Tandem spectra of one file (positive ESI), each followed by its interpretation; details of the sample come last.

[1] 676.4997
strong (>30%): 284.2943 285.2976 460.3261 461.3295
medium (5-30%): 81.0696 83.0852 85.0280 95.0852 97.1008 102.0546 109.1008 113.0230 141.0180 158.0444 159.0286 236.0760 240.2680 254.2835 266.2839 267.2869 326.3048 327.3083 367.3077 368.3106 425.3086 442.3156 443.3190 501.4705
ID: Tentative composition C36H70NO10+. A better scan would help confirm this. Observed at 10.0 min.

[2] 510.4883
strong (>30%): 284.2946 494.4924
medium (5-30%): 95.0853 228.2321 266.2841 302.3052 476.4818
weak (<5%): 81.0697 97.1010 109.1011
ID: The ion is C32H64NO3+. Observed at 10.0 min.

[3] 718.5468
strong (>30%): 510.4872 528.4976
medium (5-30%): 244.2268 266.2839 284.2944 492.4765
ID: Likely formula C39H75NO10 ([M+H]+, ion C39H76NO10+). Confidence 0.93. Observed at 10.1 min.
Assigned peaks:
  244.2268 C14H30NO2+
  266.2839 C18H36N+
  284.2944 C18H38NO+
  492.4765 C32H62NO2+
  510.4872 C32H64NO3+
  528.4976 C32H66NO4+
Possible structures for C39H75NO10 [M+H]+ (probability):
  CCCCCCCCCCCCCCCC(O)C(COC1OC(C(=O)OC)C(O)C(O)C1O)NC(=O)C(O)CCCCCCCCCCCC (0.16)
  something else (0.84)

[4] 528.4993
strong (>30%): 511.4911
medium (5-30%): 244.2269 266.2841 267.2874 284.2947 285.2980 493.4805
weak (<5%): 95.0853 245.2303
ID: The ion is C32H66NO4+. Observed at 10.1 min.

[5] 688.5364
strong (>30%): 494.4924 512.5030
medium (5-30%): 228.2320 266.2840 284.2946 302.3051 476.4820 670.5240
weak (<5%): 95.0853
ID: Likely alpha-glucuronyl ceramide, CCCCCCCCCCCCCCCC(O)C(COC1OC(C(=O)O)C(O)C(O)C1O)NC(=O)CCCCCCCCCCCCC or a close isomer (C38H73NO9, [M+H]+). Class: Sphingolipids. Confidence 0.75. Observed at 10.1 min.
Assigned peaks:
  228.2320 C14H30NO+
  266.2840 C18H36N+
  284.2946 C18H38NO+
  302.3051 C18H40NO2+
  476.4820 C32H62NO+
  494.4924 C32H64NO2+
  512.5030 C32H66NO3+
  670.5240 C38H72NO8+
Possible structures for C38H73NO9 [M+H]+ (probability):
  alpha-glucuronyl ceramide, CCCCCCCCCCCCCCCC(O)C(COC1OC(C(=O)O)C(O)C(O)C1O)NC(=O)CCCCCCCCCCCCC (0.75)
  something else (0.25)

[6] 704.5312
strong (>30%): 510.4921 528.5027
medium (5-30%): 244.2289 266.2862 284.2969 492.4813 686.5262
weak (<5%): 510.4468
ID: Tentative composition C38H74NO10+. A better scan would help confirm this. Observed at 10.1 min.

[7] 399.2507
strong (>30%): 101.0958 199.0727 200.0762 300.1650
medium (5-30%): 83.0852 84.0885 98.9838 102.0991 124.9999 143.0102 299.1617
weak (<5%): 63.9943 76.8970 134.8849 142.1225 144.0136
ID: [M+H]+ of C18H39O7P, probably Tri(butoxyethyl)phosphate, CCCCOCCOP(=O)(OCCOCCCC)OCCOCCCC. Confidence 0.87. Observed at 10.2 min.
Assigned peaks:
  83.0852 C6H11+
  98.9838 H4O4P+
  101.0958 C6H13O+ from *CCOCCCC
  124.9999 C2H6O4P+
  143.0102 C2H8O5P+
  199.0727 C6H16O5P+
  299.1617 C12H28O6P+ from *OP(=O)(OCCOCCCC)OCCOCCCC
Possible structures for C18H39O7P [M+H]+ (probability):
  Tri(butoxyethyl)phosphate, CCCCOCCOP(=O)(OCCOCCCC)OCCOCCCC (0.87)
  tris[2-(2-methylpropoxy)ethyl] phosphate, CC(C)COCCOP(=O)(OCCOCC(C)C)OCCOCC(C)C (0.03)
  something else (0.10)

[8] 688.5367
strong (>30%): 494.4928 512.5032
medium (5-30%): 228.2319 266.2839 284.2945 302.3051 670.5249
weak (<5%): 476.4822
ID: Likely alpha-glucuronyl ceramide, CCCCCCCCCCCCCCCC(O)C(COC1OC(C(=O)O)C(O)C(O)C1O)NC(=O)CCCCCCCCCCCCC or a close isomer (C38H73NO9, [M+H]+). Confidence 0.75. Observed at 10.2 min.
Assigned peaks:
  228.2319 C14H30NO+
  266.2839 C18H36N+
  284.2945 C18H38NO+
  302.3051 C18H40NO2+
  476.4822 C32H62NO+
  494.4928 C32H64NO2+
  512.5032 C32H66NO3+
  670.5249 C38H72NO8+
Possible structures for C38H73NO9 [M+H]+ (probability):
  alpha-glucuronyl ceramide, CCCCCCCCCCCCCCCC(O)C(COC1OC(C(=O)O)C(O)C(O)C1O)NC(=O)CCCCCCCCCCCCC (0.75)
  something else (0.25)

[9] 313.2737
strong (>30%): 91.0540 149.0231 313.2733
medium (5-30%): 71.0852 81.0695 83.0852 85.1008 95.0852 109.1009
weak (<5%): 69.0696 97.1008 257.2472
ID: A weak lead: MG 16:0, C19H38O4, [M+H-H2O]+. Confidence 0.57. Observed at 10.2 min.
Assigned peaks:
  71.0852 C5H11+
  81.0695 C6H9+
  83.0852 C6H11+
  85.1008 C6H13+
  91.0540 C7H7+
  95.0852 C7H11+
  109.1009 C8H13+
  257.2472 C16H33O2+
  313.2733 C19H37O3+ (precursor)

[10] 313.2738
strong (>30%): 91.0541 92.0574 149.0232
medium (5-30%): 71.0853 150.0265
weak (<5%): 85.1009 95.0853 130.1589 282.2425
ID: A weak lead: MG 16:0, C19H38O4, [M+H-H2O]+. Observed at 10.3 min.

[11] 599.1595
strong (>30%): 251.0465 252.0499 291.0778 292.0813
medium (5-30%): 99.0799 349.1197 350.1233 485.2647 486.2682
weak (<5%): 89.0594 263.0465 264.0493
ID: Likely formula C30H32O9P2 ([M+H]+, ion C30H33O9P2+). Confidence 0.88. Observed at 10.3 min.
Assigned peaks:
  89.0594 C4H9O2+
  99.0799 C6H11O+
  251.0465 C12H12O4P+
  263.0465 C13H12O4P+
  291.0778 C15H16O4P+
  349.1197 C18H22O5P+
Possible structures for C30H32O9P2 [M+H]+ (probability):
  CC(COP(=O)(Oc1ccccc1)Oc1ccccc1)OC(C)COP(=O)(Oc1ccccc1)Oc1ccccc1 (0.11)
  O=P(OCCCOCCCOP(=O)(Oc1ccccc1)Oc1ccccc1)(Oc1ccccc1)Oc1ccccc1 (in silico) (0.06)
  CC(COCC(C)OP(=O)(Oc1ccccc1)Oc1ccccc1)OP(=O)(Oc1ccccc1)Oc1ccccc1 (in silico) (0.04)
  something else (0.79)

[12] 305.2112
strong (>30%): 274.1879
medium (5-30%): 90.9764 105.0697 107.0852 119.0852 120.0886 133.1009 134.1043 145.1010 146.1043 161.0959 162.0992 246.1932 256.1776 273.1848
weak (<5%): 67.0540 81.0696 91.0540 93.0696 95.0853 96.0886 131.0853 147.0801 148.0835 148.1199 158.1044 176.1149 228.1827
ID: The ion is C19H29O3+. A better scan would help confirm this. Much of the strong signal is not assigned to this ion. Observed at 10.3 min.

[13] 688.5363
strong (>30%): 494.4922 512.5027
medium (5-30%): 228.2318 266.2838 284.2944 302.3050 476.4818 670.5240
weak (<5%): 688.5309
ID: Likely alpha-glucuronyl ceramide, CCCCCCCCCCCCCCCC(O)C(COC1OC(C(=O)O)C(O)C(O)C1O)NC(=O)CCCCCCCCCCCCC or a close isomer (C38H73NO9, [M+H]+). Confidence 0.75. Observed at 10.3 min.
Assigned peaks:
  228.2318 C14H30NO+
  266.2838 C18H36N+
  284.2944 C18H38NO+
  302.3050 C18H40NO2+
  476.4818 C32H62NO+
  494.4922 C32H64NO2+
  512.5027 C32H66NO3+
  670.5240 C38H72NO8+
  688.5309 C38H74NO9+ (precursor)
Possible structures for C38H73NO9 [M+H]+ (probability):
  alpha-glucuronyl ceramide, CCCCCCCCCCCCCCCC(O)C(COC1OC(C(=O)O)C(O)C(O)C1O)NC(=O)CCCCCCCCCCCCC (0.75)
  something else (0.25)

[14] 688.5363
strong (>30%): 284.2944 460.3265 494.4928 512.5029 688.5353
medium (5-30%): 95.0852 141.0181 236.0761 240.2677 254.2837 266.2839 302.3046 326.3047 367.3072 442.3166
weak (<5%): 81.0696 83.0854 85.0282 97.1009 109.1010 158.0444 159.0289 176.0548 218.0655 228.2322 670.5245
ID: [M+H]+ of C38H73NO9; a weak lead is alpha-glucuronyl ceramide, CCCCCCCCCCCCCCCC(O)C(COC1OC(C(=O)O)C(O)C(O)C1O)NC(=O)CCCCCCCCCCCCC or something close to it. Confidence 0.70. Observed at 10.4 min.
Assigned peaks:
  81.0696 C6H9+
  95.0852 C7H11+
  97.1009 C7H13+
  109.1010 C8H13+
  141.0181 C6H5O4+
  228.2322 C14H30NO+
  236.0761 C8H14NO7+
  240.2677 C16H34N+
  254.2837 C17H36N+
  266.2839 C18H36N+
  284.2944 C18H38NO+
  302.3046 C18H40NO2+
  326.3047 C20H40NO2+
  442.3166 C24H44NO6+
  460.3265 C24H46NO7+
  494.4928 C32H64NO2+
  512.5029 C32H66NO3+
  670.5245 C38H72NO8+
  688.5353 C38H74NO9+ (precursor)
Possible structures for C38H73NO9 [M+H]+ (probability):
  alpha-glucuronyl ceramide, CCCCCCCCCCCCCCCC(O)C(COC1OC(C(=O)O)C(O)C(O)C1O)NC(=O)CCCCCCCCCCCCC (0.70)
  CCCCCCCCCCCCCCCC(O)C(NC(=O)CCCCCCCCCCCCC)C(O)C1OC(C(=O)O)C(O)C(O)C1O (0.03)
  something else (0.27)

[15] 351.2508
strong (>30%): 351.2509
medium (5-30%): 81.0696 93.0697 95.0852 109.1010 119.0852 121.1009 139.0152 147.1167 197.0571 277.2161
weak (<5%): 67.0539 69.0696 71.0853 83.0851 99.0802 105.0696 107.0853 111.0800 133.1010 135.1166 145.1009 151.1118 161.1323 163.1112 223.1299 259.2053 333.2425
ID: Likely formula C19H36O4 ([M+Na]+, ion C19H36NaO4+). Confidence 0.98. Observed at 10.5 min.
Assigned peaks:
  67.0539 C5H7+
  69.0696 C5H9+
  71.0853 C5H11+
  81.0696 C6H9+
  83.0851 C6H11+
  93.0697 C7H9+
  95.0852 C7H11+
  99.0802 C6H11O+
  105.0696 C8H9+
  107.0853 C8H11+
  109.1010 C8H13+
  111.0800 C7H11O+
  119.0852 C9H11+
  121.1009 C9H13+
  133.1010 C10H13+
  135.1166 C10H15+
  145.1009 C11H13+
  147.1167 C11H15+
  151.1118 C10H15O+
  161.1323 C12H17+
  163.1112 C11H15O+
  223.1299 C11H20NaO3+
  259.2053 C18H27O+
  277.2161 C18H29O2+
  351.2509 C19H36NaO4+ (precursor)

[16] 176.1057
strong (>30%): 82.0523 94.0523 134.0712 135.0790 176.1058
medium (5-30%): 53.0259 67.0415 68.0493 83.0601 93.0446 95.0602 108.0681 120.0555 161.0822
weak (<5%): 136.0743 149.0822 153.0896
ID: By mass alone: 161.0822 C8H9N4+, 134.0712 C7H8N3+, 120.0555 C6H6N3+, 68.0493 C4H6N+. Observed at 10.5 min.

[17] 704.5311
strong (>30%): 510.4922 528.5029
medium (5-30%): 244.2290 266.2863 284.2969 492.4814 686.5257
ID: Tentative composition C38H74NO10+. This spectrum alone may not be enough to confirm it. Observed at 10.5 min.

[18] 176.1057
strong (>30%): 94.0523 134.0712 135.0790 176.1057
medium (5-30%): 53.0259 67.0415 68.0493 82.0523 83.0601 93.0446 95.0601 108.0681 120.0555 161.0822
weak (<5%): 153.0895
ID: By mass alone: 161.0822 C8H9N4+, 134.0712 C7H8N3+, 120.0555 C6H6N3+, 68.0493 C4H6N+. Observed at 10.6 min.

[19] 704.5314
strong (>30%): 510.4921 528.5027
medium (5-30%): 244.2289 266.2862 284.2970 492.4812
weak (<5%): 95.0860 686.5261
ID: Tentative composition C38H74NO10+. This spectrum alone may not be enough to confirm it. Observed at 10.6 min.

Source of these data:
Mass spectrometer: Orbitrap Fusion Lumos
Study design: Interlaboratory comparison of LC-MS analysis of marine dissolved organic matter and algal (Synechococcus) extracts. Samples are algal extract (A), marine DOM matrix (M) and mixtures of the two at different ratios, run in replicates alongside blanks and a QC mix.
Sample metadata: material: algal extract; method: positive mode, MS2, Orbitrap Fusion Lumos
Data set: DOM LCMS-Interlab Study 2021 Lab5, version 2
